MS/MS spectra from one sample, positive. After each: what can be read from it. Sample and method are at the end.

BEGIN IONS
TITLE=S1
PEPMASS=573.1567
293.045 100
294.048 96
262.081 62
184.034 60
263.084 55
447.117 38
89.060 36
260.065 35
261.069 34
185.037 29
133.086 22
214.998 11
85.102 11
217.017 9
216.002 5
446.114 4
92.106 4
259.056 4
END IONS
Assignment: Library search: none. Formula: undetermined. Small ions: 133.086 C6H13O3+, 89.060 C4H9O2+, 85.102 C6H13+. Commonly read as 133.086 (polyethylene glycol unit), 89.060 (polyethylene glycol unit), though other structures fit. Retention 10.5 min.

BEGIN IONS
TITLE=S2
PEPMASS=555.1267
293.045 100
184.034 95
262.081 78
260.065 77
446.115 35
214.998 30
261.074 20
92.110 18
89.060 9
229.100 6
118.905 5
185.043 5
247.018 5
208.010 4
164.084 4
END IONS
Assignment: Tentative composition C36H27S3+. Retention 10.5 min.

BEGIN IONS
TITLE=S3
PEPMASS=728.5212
184.073 100
146.982 83 C2H5NaO4P+
86.097 27 C5H12N+
545.453 25
523.471 21 C31H64NaO4+
92.107 11
669.439 7
95.086 6 C7H11+
487.381 5
220.790 5
431.254 5 C20H41NaO6P+
84.017 5
88.908 5
108.933 4
END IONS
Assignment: Tentative composition C38H76NNaO8P+. Likely class: Glycerophospholipids. Confidence 0.87. Retention 10.6 min.

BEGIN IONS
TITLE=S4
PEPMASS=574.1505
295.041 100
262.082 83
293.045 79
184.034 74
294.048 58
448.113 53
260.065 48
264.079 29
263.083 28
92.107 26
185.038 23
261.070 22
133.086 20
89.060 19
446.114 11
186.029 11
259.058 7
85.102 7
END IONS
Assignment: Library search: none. Formula: undetermined. Small ions: 89.060 C4H9O2+, 85.102 C6H13+. Commonly read as 89.060 (polyethylene glycol unit), though other structures fit. Retention 10.6 min.

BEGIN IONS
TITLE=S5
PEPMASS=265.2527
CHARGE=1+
265.252 100 precursor
247.242 80
95.086 69 C7H11+
83.086 62 C6H11+
81.071 62 C6H9+
97.102 60 C7H13+
135.117 50 C10H15+
121.101 48 C9H13+
109.102 48 C8H13+
149.132 41 C11H17+
111.117 29 C8H15+
163.148 29 C12H19+
93.070 25 C7H9+
107.086 24 C8H11+
123.117 24 C9H15+
177.164 18 C13H21+
97.065 14 C6H9O+
191.179 13 C14H23+
END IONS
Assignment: Ion formula C18H33O+; adduct and structure open. Likely class: Fatty Acyls. Confidence 1.00. Retention 10.6 min.

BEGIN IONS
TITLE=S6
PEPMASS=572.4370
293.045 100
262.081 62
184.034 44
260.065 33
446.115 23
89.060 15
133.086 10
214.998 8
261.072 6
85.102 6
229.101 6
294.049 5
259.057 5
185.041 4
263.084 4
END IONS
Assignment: Ion formula C28H62NO10+; adduct and structure open. Much of the strong signal is not assigned to this ion. Retention 10.6 min.

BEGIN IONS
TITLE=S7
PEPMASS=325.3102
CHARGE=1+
247.242 100
135.117 64 C10H15+
265.252 62
97.102 60 C7H13+
149.132 58 C11H17+
83.086 57 C6H11+
95.086 50 C7H11+
121.101 48 C9H13+
85.102 47 C6H13+
163.148 44 C12H19+
81.071 43 C6H9+
139.112 36 C9H15O+
109.101 33 C8H13+
177.164 33 C13H21+
153.127 30 C10H17O+
97.065 28 C6H9O+
125.096 28 C8H13O+
111.117 28 C8H15+
END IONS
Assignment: Ion formula C21H41O2+; adduct and structure open. Likely class: Fatty Acyls. Confidence 1.00. Retention 10.6 min.

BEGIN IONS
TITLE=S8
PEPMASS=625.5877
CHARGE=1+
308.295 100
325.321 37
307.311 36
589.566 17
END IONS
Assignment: Ion formula C38H77N2O4+; adduct and structure open. Retention 10.7 min.

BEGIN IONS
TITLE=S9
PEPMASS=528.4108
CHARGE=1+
89.060 100 C4H9O2+
133.086 64 C6H13O3+
85.102 45 C6H13+
177.112 21 C8H17O4+
83.086 9 C6H11+
117.091 6 C6H13O2+
92.110 6
87.045 6 C4H7O2+
141.164 4
END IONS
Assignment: Tentatively CCCCCCCCCCOCCOCCOCCOCCOCCOCCOCCOCCO or a related isomer (C26H54O9, [M+NH4]+). Likely class: Organooxygen compounds. Confidence 0.52. Retention 10.7 min.
Ranked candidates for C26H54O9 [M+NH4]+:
- CCCCCCCCCCOCCOCCOCCOCCOCCOCCOCCOCCO: 0.47
- CC(C)CCCCCCCOCCOCCOCCOCCOCCOCCOCCOCCO: 0.08
- CCCCCC(CCC)COCCOCCOCCOCCOCCOCCOCCOCCO: 0.04
- not listed: 0.41

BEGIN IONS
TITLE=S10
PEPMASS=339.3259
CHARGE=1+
247.242 100
83.086 80 C6H11+
135.117 70 C10H15+
149.132 69 C11H17+
97.102 66 C7H13+
265.252 64
95.086 59 C7H11+
121.101 57 C9H13+
81.071 53 C6H9+
85.102 53 C6H13+
163.148 48 C12H19+
139.112 41 C9H15O+
109.102 40 C8H13+
107.086 38 C8H11+
177.164 38 C13H21+
97.065 36 C6H9O+
153.127 35 C10H17O+
125.096 34 C8H13O+
END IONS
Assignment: Ion formula C22H43O2+; adduct and structure open. Likely class: Fatty Acyls. Confidence 1.00. Retention 10.7 min.

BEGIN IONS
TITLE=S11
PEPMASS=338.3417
338.341 100 precursor
97.102 92 C7H13+
83.086 81 C6H11+
95.086 78 C7H11+
111.117 55 C8H15+
121.102 53 C9H13+
81.070 50 C6H9+
109.101 44 C8H13+
303.304 43
135.117 42 C10H15+
321.314 42
149.133 39 C11H17+
114.092 37 C6H12NO+
92.110 34
100.076 29 C5H10NO+
97.065 28 C6H9O+
128.107 27 C7H14NO+
123.117 26 C9H15+
END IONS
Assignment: A weak lead: FA 22:1 amide, C22H43NO, [M+H]+. Confidence 0.56. Retention 10.7 min.

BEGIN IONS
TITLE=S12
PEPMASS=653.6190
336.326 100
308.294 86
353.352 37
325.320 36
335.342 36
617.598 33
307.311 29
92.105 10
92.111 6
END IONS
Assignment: C40H81N2O4+; most likely C40H80N2O4 as [M+H]+. No structure assigned. Retention 10.7 min.

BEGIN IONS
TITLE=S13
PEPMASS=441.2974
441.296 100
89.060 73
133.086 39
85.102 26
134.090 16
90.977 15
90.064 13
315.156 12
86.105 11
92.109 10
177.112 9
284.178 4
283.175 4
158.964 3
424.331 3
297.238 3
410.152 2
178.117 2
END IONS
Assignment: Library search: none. Formula candidates: C21H46O7P+ (38% of fragment height). Small ions: 133.086 C6H13O3+, 89.060 C4H9O2+, 85.102 C6H13+. Commonly read as 133.086 (polyethylene glycol unit), 89.060 (polyethylene glycol unit), though other structures fit. Retention 10.7 min.

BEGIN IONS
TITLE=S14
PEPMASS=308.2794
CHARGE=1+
89.060 100
151.096 77 C6H15O4+
85.102 60 C6H13+
133.086 32
291.253 11 C16H35O4+
107.071 8 C4H11O3+
92.108 7
END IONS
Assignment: Tentatively 2-[2-(2-decoxyethoxy)ethoxy]ethanol, CCCCCCCCCCOCCOCCOCCO or a related isomer (C16H34O4, [M+NH4]+). Likely class: Organooxygen compounds. Confidence 0.52. Retention 10.7 min.
Ranked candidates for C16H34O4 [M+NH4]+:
- 2-[2-(2-decoxyethoxy)ethoxy]ethanol, CCCCCCCCCCOCCOCCOCCO: 0.44
- 2-[2-[2-(8-methylnonoxy)ethoxy]ethoxy]ethanol, CC(C)CCCCCCCOCCOCCOCCO: 0.11
- not listed: 0.45

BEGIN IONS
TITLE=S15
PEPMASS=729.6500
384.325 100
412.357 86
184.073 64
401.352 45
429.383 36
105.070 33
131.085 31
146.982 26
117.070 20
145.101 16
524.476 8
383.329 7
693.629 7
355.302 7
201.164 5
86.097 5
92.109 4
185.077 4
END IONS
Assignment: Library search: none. Formula: undetermined. Small ions: 117.070 C9H9+, 105.070 C8H9+, 86.097 C5H12N+. Retention 10.8 min.

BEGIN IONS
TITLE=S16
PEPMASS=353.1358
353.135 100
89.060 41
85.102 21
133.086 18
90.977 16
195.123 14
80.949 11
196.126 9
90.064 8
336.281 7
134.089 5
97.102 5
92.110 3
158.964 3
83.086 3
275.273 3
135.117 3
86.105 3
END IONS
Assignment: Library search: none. Formula: undetermined. Small ions: 135.117 C10H15+, 133.086 C6H13O3+, 97.102 C7H13+, 89.060 C4H9O2+, 85.102 C6H13+, 83.086 C6H11+. Commonly read as 133.086 (polyethylene glycol unit), 89.060 (polyethylene glycol unit), though other structures fit. Retention 10.8 min.

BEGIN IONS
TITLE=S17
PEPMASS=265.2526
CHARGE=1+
265.252 100 precursor
247.242 81
95.086 74 C7H11+
97.102 62 C7H13+
83.086 60 C6H11+
81.071 56 C6H9+
135.117 52 C10H15+
121.101 49 C9H13+
109.101 49 C8H13+
149.132 40 C11H17+
111.117 29 C8H15+
107.086 25 C8H11+
163.148 24 C12H19+
123.117 22 C9H15+
93.070 21 C7H9+
177.164 17 C13H21+
177.091 15
97.065 15 C6H9O+
END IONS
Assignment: Ion formula C18H33O+; adduct and structure open. Likely class: Fatty Acyls. Confidence 1.00. Retention 10.9 min.

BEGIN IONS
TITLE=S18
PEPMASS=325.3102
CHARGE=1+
247.242 100
135.117 69 C10H15+
265.252 67
83.086 67 C6H11+
97.102 64 C7H13+
149.132 62 C11H17+
95.086 54 C7H11+
85.102 54 C6H13+
121.101 53 C9H13+
81.071 51 C6H9+
163.148 48 C12H19+
139.112 39 C9H15O+
109.101 39 C8H13+
153.127 37 C10H17O+
177.164 34 C13H21+
125.096 32 C8H13O+
97.065 31 C6H9O+
111.081 30 C7H11O+
END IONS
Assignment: Ion formula C21H41O2+; adduct and structure open. Likely class: Fatty Acyls. Confidence 1.00. Retention 10.9 min.

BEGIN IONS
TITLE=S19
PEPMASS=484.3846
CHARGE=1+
89.060 100 C4H9O2+
133.086 71 C6H13O3+
85.102 45 C6H13+
177.112 17 C8H17O4+
83.086 8 C6H11+
141.164 7 C10H21+
327.200 6
107.071 4 C4H11O3+
99.117 4 C7H15+
229.216 4 C14H29O2+
467.358 4 C24H51O8+
117.091 4 C6H13O2+
92.110 3
END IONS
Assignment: Tentatively CCCCCCCCCCOCCOCCOCCOCCOCCOCCOCCO or a related isomer (C24H50O8, [M+NH4]+). Likely class: Organooxygen compounds. Confidence 0.54. Retention 10.9 min.
Ranked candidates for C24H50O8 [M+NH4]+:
- CCCCCCCCCCOCCOCCOCCOCCOCCOCCOCCO: 0.54
- not listed: 0.46

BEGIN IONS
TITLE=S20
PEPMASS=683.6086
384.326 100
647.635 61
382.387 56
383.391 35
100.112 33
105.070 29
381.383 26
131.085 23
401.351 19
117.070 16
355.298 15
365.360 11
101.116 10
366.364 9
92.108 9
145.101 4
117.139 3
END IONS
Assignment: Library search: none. Formula: undetermined. Mass differences fit HCl to 647.635. Small ions: 131.085 C10H11+, 117.070 C9H9+, 105.070 C8H9+, 100.112 C6H14N+. Retention 10.9 min.

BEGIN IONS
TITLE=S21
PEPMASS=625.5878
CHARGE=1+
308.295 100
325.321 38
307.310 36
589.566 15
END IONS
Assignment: Ion formula C38H77N2O4+; adduct and structure open. Retention 10.9 min.

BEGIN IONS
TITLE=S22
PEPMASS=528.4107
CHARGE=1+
89.060 100 C4H9O2+
133.086 68 C6H13O3+
85.102 45 C6H13+
177.112 20 C8H17O4+
92.107 8
117.091 7 C6H13O2+
141.164 4
83.086 3
END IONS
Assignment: Tentatively CCCCCCCCCCOCCOCCOCCOCCOCCOCCOCCOCCO or a related isomer (C26H54O9, [M+NH4]+). Likely class: Organooxygen compounds. Confidence 0.52. Retention 10.9 min.
Ranked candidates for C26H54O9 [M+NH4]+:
- CCCCCCCCCCOCCOCCOCCOCCOCCOCCOCCOCCO: 0.47
- CC(C)CCCCCCCOCCOCCOCCOCCOCCOCCOCCOCCO: 0.08
- CCCCCC(CCC)COCCOCCOCCOCCOCCOCCOCCOCCO: 0.04
- not listed: 0.41

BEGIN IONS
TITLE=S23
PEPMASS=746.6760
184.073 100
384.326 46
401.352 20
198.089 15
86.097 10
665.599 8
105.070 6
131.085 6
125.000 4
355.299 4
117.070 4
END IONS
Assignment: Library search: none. Formula: undetermined. Small ions: 105.070 C8H9+, 86.097 C5H12N+. Retention 11.0 min.

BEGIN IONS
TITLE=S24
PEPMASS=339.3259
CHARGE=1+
247.242 100
135.117 80 C10H15+
83.086 73 C6H11+
97.102 72 C7H13+
149.132 69 C11H17+
265.252 66
95.086 65 C7H11+
81.071 62 C6H9+
85.102 58 C6H13+
121.101 55 C9H13+
163.148 47 C12H19+
139.112 43 C9H15O+
109.102 42 C8H13+
97.065 39 C6H9O+
125.096 38 C8H13O+
153.127 36 C10H17O+
107.086 34 C8H11+
111.117 32 C8H15+
END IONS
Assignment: Ion formula C22H43O2+; adduct and structure open. Likely class: Fatty Acyls. Confidence 1.00. Retention 11.0 min.

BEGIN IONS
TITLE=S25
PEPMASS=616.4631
89.060 100 C4H9O2+
133.086 75 C6H13O3+
85.102 53 C6H13+
177.112 10 C8H17O4+
83.086 9 C6H11+
141.163 7
92.108 6
229.216 6 C14H29O2+
117.091 6 C6H13O2+
417.510 6
317.233 5 C17H33O5+
87.045 5 C4H7O2+
327.308 5
531.570 5
115.979 4
174.124 4
END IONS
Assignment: Tentatively CCCCCCCCCCOCCOCCOCCOCCOCCOCCOCCOCCOCCOCCO or a related isomer (C30H62O11, [M+NH4]+). Likely class: Organooxygen compounds. Confidence 0.52. Retention 11.0 min.
Ranked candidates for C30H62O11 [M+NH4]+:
- CCCCCCCCCCOCCOCCOCCOCCOCCOCCOCCOCCOCCOCCO: 0.36
- not listed: 0.64

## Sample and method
Organism or sample type: Homo sapiens
Acquired on: Exactive (Thermo Scientific)
This injection: treatment: untreated control; material: hepatoma cells; extract: chloroform/methanol; strain: HepG2
Title: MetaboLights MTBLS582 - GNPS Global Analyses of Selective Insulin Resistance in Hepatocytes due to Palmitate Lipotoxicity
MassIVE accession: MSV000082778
